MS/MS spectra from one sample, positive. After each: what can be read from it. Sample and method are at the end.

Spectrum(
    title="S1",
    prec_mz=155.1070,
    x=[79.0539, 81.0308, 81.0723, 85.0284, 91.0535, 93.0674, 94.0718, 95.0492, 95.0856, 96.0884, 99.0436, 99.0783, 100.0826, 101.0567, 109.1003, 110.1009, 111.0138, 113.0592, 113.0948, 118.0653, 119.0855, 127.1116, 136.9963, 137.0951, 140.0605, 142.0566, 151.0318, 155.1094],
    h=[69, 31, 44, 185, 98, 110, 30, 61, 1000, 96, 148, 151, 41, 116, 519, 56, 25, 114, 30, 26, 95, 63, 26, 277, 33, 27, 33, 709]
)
Losses from the precursor: H2O to 137.0951, CH2O2 to 109.1003, C4H8 to 99.0436, C2H4O2 to 95.0856. Low-mass fragments fit 127.1116 C8H15O+, 95.0856 C7H11+, 95.0492 C6H7O+, 85.0284 C4H5O2+, 79.0539 C6H7+. tR 195 s.

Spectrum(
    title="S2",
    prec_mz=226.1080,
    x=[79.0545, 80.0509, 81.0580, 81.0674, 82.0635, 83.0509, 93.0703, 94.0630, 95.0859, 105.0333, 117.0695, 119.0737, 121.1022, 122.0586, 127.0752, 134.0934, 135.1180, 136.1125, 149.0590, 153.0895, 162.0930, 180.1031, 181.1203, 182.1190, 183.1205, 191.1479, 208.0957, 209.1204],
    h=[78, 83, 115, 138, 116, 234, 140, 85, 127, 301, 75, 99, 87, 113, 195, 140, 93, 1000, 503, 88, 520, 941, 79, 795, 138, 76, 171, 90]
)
Ion formula probably C11H16NO4+. This scan alone may not settle the call. tR 195 s.

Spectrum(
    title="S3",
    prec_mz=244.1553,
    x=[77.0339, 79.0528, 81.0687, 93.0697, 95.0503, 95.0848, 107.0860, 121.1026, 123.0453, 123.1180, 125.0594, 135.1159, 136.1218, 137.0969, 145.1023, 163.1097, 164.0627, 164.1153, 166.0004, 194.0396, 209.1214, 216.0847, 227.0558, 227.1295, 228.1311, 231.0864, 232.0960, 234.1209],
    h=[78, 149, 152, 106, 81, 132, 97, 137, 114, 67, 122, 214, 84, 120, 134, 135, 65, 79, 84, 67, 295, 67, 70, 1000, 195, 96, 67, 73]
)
Ion formula probably C12H22NO4+. tR 197 s.

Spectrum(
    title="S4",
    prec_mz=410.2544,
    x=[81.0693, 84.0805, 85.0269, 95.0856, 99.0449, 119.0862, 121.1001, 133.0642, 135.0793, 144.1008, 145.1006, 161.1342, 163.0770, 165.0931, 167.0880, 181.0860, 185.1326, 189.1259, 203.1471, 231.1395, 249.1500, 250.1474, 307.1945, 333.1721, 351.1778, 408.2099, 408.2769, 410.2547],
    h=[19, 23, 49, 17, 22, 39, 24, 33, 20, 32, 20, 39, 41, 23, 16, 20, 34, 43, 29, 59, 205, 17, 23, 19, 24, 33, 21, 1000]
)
Ion formula probably C22H36NO6+. tR 197 s.

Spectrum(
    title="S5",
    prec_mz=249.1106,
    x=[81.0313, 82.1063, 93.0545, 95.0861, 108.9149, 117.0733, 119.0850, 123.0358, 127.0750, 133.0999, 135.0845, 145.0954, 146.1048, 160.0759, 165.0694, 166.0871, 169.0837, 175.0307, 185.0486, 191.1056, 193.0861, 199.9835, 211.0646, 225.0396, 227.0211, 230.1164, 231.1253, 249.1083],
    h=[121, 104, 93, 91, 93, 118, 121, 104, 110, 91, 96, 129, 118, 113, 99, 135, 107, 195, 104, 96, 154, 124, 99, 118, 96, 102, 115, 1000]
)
Ion formula probably C12H18NaO4+. This scan alone may not settle the call. tR 197 s.

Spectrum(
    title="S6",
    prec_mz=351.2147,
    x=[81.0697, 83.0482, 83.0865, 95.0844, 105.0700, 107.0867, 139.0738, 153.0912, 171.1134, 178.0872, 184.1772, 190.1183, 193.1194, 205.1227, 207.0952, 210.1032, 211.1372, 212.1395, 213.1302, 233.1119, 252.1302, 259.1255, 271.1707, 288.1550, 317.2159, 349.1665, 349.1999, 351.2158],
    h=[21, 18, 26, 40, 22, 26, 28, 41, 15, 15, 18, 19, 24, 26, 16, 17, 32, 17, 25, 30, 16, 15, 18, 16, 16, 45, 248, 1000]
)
Ion formula probably C18H32NaO5+. This scan alone may not settle the call. tR 198 s.

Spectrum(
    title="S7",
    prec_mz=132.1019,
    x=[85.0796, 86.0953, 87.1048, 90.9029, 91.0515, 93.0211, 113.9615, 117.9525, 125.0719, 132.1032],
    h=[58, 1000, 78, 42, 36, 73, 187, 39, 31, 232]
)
Composition C6H14NO2+; not identified further. This scan alone may not settle the call. tR 198 s.

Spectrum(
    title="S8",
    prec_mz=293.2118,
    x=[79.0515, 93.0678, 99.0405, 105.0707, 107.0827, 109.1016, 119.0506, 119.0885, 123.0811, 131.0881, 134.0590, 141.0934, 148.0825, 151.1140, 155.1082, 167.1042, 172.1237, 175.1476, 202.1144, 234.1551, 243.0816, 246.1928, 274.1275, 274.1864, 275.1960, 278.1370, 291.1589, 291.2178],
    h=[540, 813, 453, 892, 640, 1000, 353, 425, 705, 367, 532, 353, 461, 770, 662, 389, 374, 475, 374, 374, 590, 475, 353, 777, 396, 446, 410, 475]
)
Composition C18H29O3+; not identified further. Some main peaks are unassigned, so the spectrum may be mixed. tR 199 s.

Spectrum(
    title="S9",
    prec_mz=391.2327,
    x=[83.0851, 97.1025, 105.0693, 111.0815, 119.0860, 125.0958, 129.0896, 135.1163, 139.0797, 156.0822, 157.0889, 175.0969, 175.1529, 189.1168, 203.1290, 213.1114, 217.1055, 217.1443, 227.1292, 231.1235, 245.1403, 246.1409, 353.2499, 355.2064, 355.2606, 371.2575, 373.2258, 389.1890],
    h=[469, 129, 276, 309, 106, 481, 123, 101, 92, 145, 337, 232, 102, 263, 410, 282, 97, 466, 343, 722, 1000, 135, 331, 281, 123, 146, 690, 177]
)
Ion formula probably C19H35O8+. This scan alone may not settle the call. tR 199 s.

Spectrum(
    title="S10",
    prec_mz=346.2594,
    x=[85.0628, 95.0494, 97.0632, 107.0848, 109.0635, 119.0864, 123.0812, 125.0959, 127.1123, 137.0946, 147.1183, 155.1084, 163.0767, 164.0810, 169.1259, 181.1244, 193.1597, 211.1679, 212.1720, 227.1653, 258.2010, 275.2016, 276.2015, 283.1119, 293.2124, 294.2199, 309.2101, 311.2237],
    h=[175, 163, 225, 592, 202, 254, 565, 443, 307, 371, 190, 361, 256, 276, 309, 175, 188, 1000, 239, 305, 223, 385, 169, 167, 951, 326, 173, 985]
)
Ion formula probably C18H36NO5+. tR 200 s.

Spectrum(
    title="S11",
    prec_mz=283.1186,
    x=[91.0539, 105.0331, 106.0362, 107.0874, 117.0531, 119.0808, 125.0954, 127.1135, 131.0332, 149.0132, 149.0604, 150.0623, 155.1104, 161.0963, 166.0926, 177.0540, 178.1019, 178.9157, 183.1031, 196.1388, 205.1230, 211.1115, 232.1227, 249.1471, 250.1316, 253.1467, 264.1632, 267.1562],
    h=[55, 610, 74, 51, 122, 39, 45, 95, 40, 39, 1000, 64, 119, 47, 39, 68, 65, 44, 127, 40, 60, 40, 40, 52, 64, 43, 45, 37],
    label=["C7H7+", "C7H5O+", "", "", "", "", "C8H13O+", "", "C5H7O4+", "", "C9H9O2+", "", "", "C11H13O+", "", "C10H9O3+", "", "", "", "", "C13H17O2+", "", "", "", "", "", "", ""]
)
Ion formula probably C14H19O6+. tR 200 s.

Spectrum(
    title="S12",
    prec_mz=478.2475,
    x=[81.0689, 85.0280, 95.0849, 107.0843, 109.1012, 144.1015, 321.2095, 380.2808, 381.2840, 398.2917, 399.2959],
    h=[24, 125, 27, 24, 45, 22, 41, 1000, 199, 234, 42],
    label=["", "C4H5O2+", "", "", "C8H13+", "", "C16H33O4S+", "C22H38NO4+", "", "", ""]
)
Ion formula probably C22H40NO8S+. tR 201 s.

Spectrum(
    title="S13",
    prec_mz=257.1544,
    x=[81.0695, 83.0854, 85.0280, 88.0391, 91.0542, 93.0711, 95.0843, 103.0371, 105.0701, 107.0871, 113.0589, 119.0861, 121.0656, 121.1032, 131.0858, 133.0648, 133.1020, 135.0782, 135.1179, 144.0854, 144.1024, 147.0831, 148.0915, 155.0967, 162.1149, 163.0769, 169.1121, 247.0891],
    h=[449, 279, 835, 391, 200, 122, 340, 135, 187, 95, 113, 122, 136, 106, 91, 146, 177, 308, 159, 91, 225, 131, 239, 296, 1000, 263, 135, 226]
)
Ion formula probably C17H21O2+. This scan alone may not settle the call. tR 202 s.

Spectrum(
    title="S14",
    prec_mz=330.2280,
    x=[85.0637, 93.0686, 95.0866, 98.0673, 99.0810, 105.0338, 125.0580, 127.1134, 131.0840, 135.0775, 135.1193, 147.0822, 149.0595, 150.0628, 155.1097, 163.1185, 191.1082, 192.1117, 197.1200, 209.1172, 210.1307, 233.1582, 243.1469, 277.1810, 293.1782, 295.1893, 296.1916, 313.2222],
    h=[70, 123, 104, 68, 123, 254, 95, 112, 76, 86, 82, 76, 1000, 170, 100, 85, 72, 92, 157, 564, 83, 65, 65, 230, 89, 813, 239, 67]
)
Composition C17H32NO5+; not identified further. tR 203 s.

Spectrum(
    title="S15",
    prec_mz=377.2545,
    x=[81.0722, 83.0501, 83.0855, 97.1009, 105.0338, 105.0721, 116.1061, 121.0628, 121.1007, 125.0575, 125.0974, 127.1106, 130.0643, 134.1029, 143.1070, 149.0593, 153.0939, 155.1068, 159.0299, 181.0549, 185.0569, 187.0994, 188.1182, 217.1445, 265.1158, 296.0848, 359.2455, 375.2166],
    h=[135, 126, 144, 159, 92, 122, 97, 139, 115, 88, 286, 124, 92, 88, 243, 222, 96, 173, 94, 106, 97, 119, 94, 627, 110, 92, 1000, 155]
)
Ion formula probably C19H37O7+. tR 204 s.

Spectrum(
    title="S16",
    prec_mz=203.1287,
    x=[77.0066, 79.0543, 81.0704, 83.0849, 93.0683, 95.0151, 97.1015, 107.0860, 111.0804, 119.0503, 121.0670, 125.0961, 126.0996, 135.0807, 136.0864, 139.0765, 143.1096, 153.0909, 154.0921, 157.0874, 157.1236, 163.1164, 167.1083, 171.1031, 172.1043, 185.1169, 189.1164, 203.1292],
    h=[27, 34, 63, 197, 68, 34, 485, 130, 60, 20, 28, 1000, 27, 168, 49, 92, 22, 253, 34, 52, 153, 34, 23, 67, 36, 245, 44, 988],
    label=["", "", "C6H9+", "C6H11+", "", "", "C7H13+", "C8H11+", "C7H11O+", "", "", "C8H13O+", "", "C9H11O+", "", "", "", "C9H13O2+", "", "", "", "", "", "", "", "C10H17O3+", "", "C10H19O4+ precursor"]
)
Tentatively COC(=O)CCCCCCCC(=O)O or a related isomer (C10H18O4, [M+H]+). tR 204 s.
Candidates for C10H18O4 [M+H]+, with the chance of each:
COC(=O)CCCCCCCC(=O)O: 37%
Sebacic acid, O=C(O)CCCCCCCCC(=O)O: 9%
something else: 54%

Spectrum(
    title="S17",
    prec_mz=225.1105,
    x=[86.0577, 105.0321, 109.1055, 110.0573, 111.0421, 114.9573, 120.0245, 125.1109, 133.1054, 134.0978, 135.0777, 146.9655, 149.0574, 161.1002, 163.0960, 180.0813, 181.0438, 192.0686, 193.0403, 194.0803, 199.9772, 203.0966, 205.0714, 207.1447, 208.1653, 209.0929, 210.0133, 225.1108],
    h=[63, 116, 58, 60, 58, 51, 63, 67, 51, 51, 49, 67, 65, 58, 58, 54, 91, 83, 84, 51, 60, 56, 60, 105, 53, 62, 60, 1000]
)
Composition C10H18NaO4+; not identified further. Another ion of the same compound would help confirm this. tR 205 s.

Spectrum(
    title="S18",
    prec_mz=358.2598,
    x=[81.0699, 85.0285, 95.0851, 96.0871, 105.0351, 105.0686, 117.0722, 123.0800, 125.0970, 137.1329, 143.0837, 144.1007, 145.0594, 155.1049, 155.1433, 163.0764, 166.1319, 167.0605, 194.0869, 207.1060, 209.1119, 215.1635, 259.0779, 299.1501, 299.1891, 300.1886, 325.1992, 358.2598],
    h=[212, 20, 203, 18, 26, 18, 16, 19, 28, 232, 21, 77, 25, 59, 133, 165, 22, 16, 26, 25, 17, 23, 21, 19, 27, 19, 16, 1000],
    label=["C6H9+", "C4H5O2+", "C7H11+", "", "", "", "", "C8H11O+", "C8H13O+", "C10H17+", "", "", "", "", "C10H19O+", "", "", "", "", "", "", "C12H23O3+", "", "", "", "", "", "C19H36NO5+ precursor"]
)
Ion formula probably C19H36NO5+. This scan alone may not settle the call. tR 205 s.

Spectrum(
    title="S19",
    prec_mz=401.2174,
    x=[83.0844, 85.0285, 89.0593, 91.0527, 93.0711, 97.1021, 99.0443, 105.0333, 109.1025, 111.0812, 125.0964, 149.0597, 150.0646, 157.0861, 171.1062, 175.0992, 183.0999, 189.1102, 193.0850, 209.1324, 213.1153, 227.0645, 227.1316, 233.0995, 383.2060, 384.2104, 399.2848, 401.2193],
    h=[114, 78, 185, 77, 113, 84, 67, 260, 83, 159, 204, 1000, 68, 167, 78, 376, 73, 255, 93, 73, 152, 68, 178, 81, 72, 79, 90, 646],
    label=["", "C4H5O2+", "C4H9O2+", "", "", "C7H13+", "C5H7O2+", "C7H5O+", "", "C7H11O+", "C8H13O+", "C9H9O2+", "", "C8H13O3+", "", "", "", "", "C11H13O3+", "C16H17+", "", "", "", "", "C20H31O7+", "", "", ""]
)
Ion formula probably C20H33O8+. This scan alone may not settle the call. tR 206 s.

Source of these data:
Species: Homo sapiens
Instrument: maXis
Study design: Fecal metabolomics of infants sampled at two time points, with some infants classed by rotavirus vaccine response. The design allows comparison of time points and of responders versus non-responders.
Clinical group: rotavirus vaccine responder
Recent antibiotic use: <1 month
Extract: ethanol extraction
Material: stool
Study: CMI - UVA Fecal Metabolomics 10.11.2018
